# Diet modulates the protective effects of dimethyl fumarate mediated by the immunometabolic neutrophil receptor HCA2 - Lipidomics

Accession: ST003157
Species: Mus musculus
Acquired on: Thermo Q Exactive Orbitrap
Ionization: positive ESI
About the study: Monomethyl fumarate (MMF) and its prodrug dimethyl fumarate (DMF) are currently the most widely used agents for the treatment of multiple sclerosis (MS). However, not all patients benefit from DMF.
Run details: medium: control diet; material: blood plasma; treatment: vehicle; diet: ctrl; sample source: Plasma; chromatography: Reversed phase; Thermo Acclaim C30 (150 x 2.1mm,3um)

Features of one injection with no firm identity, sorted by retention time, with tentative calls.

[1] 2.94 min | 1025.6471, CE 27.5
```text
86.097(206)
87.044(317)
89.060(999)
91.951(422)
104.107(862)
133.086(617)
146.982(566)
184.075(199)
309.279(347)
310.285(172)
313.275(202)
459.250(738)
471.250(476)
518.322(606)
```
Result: Low-mass fragments fit 104.107 C5H14NO+, 89.060 C4H9O2+, 87.044 C4H7O2+, 86.097 C5H12N+. Formula: undetermined. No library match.

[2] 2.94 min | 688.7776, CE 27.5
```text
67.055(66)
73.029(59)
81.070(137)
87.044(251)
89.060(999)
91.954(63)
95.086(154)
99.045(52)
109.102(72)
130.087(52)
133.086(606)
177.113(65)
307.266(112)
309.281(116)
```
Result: Low-mass fragments fit 109.102 C8H13+, 95.086 C7H11+, 89.060 C4H9O2+, 87.044 C4H7O2+, 81.070 C6H9+, 73.029 C3H5O2+, 67.055 C5H7+. Formula: undetermined. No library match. The spectrum may be mixed.

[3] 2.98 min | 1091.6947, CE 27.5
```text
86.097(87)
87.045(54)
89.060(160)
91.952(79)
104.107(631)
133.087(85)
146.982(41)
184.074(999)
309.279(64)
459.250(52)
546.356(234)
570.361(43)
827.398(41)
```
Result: Best ion formula, uncertain: C56H105N2O14P2+.
Annotated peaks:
- m/z 309.279 C20H37O2+
- m/z 184.074 C5H15NO4P+
- m/z 104.107 C5H14NO+
- m/z 87.045 C4H7O2+
- m/z 86.097 C5H12N+

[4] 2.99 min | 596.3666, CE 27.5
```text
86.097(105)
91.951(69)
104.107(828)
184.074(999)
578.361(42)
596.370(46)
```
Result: A weak lead: LPC 24:6, C32H54NO7P, [M+H]+. This scan alone may not settle the call.
Annotated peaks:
- m/z 596.370 precursor
- m/z 578.361 C32H53NO6P+ loss of H2O
- m/z 184.074 C5H15NO4P+
- m/z 104.107 C5H14NO+
- m/z 86.097 C5H12N+

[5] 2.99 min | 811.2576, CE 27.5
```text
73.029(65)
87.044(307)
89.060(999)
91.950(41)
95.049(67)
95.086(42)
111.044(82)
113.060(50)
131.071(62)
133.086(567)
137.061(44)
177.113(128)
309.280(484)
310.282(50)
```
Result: Low-mass fragments fit 89.060 C4H9O2+, 87.044 C4H7O2+, 73.029 C3H5O2+. Formula: undetermined. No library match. The spectrum may be mixed.

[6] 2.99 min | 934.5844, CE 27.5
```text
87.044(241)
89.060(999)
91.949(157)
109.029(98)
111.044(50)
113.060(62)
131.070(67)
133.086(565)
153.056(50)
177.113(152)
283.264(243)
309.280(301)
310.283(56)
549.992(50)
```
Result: Low-mass fragments fit 89.060 C4H9O2+, 87.044 C4H7O2+. Formula: undetermined. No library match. The spectrum may be mixed.

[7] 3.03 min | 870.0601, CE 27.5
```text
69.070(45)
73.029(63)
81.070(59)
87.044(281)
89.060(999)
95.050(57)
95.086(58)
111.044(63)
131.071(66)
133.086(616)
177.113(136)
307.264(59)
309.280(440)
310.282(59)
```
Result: Low-mass fragments fit 95.086 C7H11+, 89.060 C4H9O2+, 87.044 C4H7O2+, 81.070 C6H9+, 73.029 C3H5O2+. Formula: undetermined. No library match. The spectrum may be mixed.

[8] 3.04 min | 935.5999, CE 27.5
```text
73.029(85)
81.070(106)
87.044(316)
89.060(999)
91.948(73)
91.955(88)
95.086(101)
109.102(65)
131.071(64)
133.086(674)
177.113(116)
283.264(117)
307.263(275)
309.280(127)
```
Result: Low-mass fragments fit 109.102 C8H13+, 95.086 C7H11+, 89.060 C4H9O2+, 87.044 C4H7O2+, 81.070 C6H9+, 73.029 C3H5O2+. Formula: undetermined. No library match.
